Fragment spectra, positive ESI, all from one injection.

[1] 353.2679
x = 335.2578; intensity = 100; ion = C21H35O3+ loss of H2O,
x = 317.2477; intensity = 65; ion = C21H33O2+ loss of 2 H2O,
x = 230.1900; intensity = 46,
x = 165.1271; intensity = 26; ion = C11H17O+,
x = 336.2611; intensity = 21,
x = 132.0807; intensity = 16,
x = 106.0648; intensity = 15,
x = 289.2526; intensity = 14; ion = C20H33O+ loss of CH2O2 + H2O,
x = 318.2508; intensity = 14,
x = 109.0646; intensity = 13; ion = C7H9O+,
x = 81.0698; intensity = 12; ion = C6H9+,
x = 92.0492; intensity = 12,
x = 95.0856; intensity = 11; ion = C7H11+,
x = 209.1893; intensity = 11; ion = C14H25O+,
x = 216.1746; intensity = 11,
x = 93.0570; intensity = 10,
x = 130.0649; intensity = 10,
x = 99.0799; intensity = 9; ion = C6H11O+,
x = 118.0650; intensity = 9,
x = 146.0966; intensity = 7,
x = 231.1934; intensity = 7,
x = 91.0546; intensity = 7; ion = C7H7+,
x = 93.0695; intensity = 7; ion = C7H9+,
x = 188.1437; intensity = 6,
x = 133.0883; intensity = 6,
x = 202.1590; intensity = 6,
x = 109.1006; intensity = 6; ion = C8H13+,
x = 105.0704; intensity = 6; ion = C8H9+,
x = 174.1283; intensity = 6,
x = 119.0857; intensity = 6; ion = C9H11+,
x = 307.2632; intensity = 5; ion = C20H35O2+ loss of CH2O2,
x = 107.0851; intensity = 5; ion = C8H11+,
x = 120.0804; intensity = 5,
x = 79.0538; intensity = 5; ion = C6H7+,
x = 117.0570; intensity = 5,
x = 181.1351; intensity = 5
Identity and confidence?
Best ion formula, uncertain: C21H37O4+. Retention 701 s.

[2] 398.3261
x = 335.2580; intensity = 100; ion = C21H35O3+ loss of C2H9NO,
x = 317.2475; intensity = 61; ion = C21H33O2+ loss of C2H11NO2,
x = 230.1900; intensity = 50,
x = 353.2691; intensity = 25; ion = C21H37O4+ loss of C2H7N,
x = 165.1272; intensity = 24; ion = C11H17O+,
x = 336.2611; intensity = 21,
x = 106.0655; intensity = 14,
x = 216.1745; intensity = 13,
x = 289.2527; intensity = 13; ion = C20H33O+,
x = 92.0491; intensity = 13,
x = 202.1589; intensity = 12,
x = 132.0808; intensity = 12,
x = 93.0570; intensity = 11,
x = 318.2509; intensity = 11,
x = 188.1431; intensity = 8,
x = 130.0651; intensity = 8,
x = 354.2713; intensity = 8,
x = 146.0959; intensity = 8,
x = 231.1946; intensity = 8,
x = 134.0959; intensity = 7,
x = 109.1014; intensity = 7; ion = C8H13+,
x = 95.0851; intensity = 7; ion = C7H11+,
x = 118.0649; intensity = 7,
x = 209.1898; intensity = 7; ion = C14H25O+,
x = 117.0571; intensity = 7,
x = 99.0803; intensity = 6; ion = C6H11O+,
x = 120.0802; intensity = 6,
x = 81.0690; intensity = 6; ion = C6H9+,
x = 119.0856; intensity = 5; ion = C9H11+,
x = 109.0642; intensity = 5; ion = C7H9O+,
x = 107.0848; intensity = 5; ion = C8H11+,
x = 133.0873; intensity = 5,
x = 307.2628; intensity = 5; ion = C20H35O2+ loss of C3H9NO2,
x = 94.0641; intensity = 5,
x = 160.1117; intensity = 4,
x = 337.2659; intensity = 4
Annotation?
Ion C23H44NO4+, likely [M+NH4]+ of C23H40O4; structure open. Retention 703 s.

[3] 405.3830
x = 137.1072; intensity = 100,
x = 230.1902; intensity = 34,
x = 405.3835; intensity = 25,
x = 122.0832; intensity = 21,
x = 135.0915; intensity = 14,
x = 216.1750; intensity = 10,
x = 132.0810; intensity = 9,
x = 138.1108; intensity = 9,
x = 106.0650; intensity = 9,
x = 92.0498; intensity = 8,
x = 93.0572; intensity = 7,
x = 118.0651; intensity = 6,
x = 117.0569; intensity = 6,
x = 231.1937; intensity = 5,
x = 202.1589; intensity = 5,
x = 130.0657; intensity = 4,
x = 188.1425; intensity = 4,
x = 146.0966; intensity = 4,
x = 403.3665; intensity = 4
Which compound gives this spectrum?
Formula candidates: C26H49N2O+ (score 0.59, explains 81%). The first would be C26H48N2O as [M+H]+. Assuming C26H49N2O+: fragment formulas: 137.1072 C8H13N2+, 135.0915 C8H11N2+, 118.0651 C8H8N+, 106.0650 C7H8N+, 92.0498 C6H6N+. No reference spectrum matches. Retention 790 s.

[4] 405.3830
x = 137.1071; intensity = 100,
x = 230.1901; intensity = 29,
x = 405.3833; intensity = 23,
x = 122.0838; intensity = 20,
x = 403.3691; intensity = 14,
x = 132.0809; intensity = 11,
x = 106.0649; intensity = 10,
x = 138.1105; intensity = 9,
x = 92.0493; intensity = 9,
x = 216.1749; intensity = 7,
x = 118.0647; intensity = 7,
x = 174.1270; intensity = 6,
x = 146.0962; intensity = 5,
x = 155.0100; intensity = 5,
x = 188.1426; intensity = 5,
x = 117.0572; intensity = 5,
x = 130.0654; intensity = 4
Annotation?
Formula candidates: C26H49N2O+ (score 0.68, explains 80%). The first would be C26H48N2O as [M+H]+. Assuming C26H49N2O+: main product ions: 137.1071 C8H13N2+, 118.0647 C8H8N+, 106.0649 C7H8N+, 92.0493 C6H6N+. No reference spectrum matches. Retention 815 s.

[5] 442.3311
x = 442.3318; intensity = 100; ion = precursor,
x = 382.3100; intensity = 60; ion = C26H40NO+ loss of C2H4O2,
x = 230.1902; intensity = 26,
x = 272.2006; intensity = 20; ion = C18H26NO+,
x = 383.3147; intensity = 15,
x = 69.0704; intensity = 11; ion = C5H9+,
x = 216.1743; intensity = 8,
x = 111.1168; intensity = 8; ion = C8H15+,
x = 424.3212; intensity = 7; ion = C28H42NO2+ loss of H2O,
x = 122.0593; intensity = 7; ion = C7H8NO+,
x = 132.0805; intensity = 7,
x = 92.0487; intensity = 5; ion = C6H6N+,
x = 273.2059; intensity = 5
Identity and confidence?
Ion C28H44NO3+, likely [M+H]+ of C28H43NO3; structure open. Retention 832 s.

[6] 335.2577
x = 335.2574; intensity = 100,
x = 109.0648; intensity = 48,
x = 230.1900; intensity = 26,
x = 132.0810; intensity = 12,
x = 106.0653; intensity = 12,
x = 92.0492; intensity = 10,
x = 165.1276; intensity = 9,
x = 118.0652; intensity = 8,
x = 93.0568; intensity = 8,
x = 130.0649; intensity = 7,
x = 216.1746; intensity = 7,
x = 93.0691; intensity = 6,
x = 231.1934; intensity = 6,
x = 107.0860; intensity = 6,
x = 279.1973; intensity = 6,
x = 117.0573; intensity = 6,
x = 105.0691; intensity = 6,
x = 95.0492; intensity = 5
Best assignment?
Low-mass fragments fit 118.0652 C8H8N+, 107.0860 C8H11+, 106.0653 C7H8N+, 92.0492 C6H6N+. No confident formula. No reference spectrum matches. Retention 858 s.

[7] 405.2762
x = 155.0103; intensity = 100; ion = C3H8O5P+,
x = 98.9841; intensity = 62; ion = H4O4P+,
x = 230.1906; intensity = 13,
x = 97.1012; intensity = 10; ion = C7H13+,
x = 106.0650; intensity = 6,
x = 111.1172; intensity = 6; ion = C8H15+,
x = 83.0857; intensity = 5; ion = C6H11+,
x = 125.1329; intensity = 5; ion = C9H17+,
x = 132.0808; intensity = 5,
x = 202.1583; intensity = 5,
x = 403.4058; intensity = 4,
x = 216.1746; intensity = 4,
x = 251.2736; intensity = 3
Identity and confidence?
Best ion formula, uncertain: C21H42O5P+. Retention 885 s.
Structure candidates for C21H41O5P [M+H]+, most likely first: 1-o-(9z-octadecenyl)-glycero-2,3-cyclic-phosphate, CCCCCCCCC=CCCCCCCCCOCC1COP(=O)(O)O1 0.18; something else 0.82

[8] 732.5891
x = 184.0733; intensity = 100; ion = C5H15NO4P+,
x = 732.5908; intensity = 11; ion = precursor,
x = 185.0763; intensity = 5
Best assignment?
Probably PC O-33:1, C41H82NO7P, as [M+H]+. A better scan would help confirm this. Retention 899 s.

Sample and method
Source: Xestospongia (sponge)
Study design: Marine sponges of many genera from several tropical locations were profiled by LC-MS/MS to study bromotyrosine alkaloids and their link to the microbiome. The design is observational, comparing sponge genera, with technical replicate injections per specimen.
Run details: setting: Solomon Islands; extract: dichloromethane-methanol (1:1); method: C18 reversed phase, positive ESI, Bruker ImpactII Qq-TOF; material: frozen sponge tissue
Study: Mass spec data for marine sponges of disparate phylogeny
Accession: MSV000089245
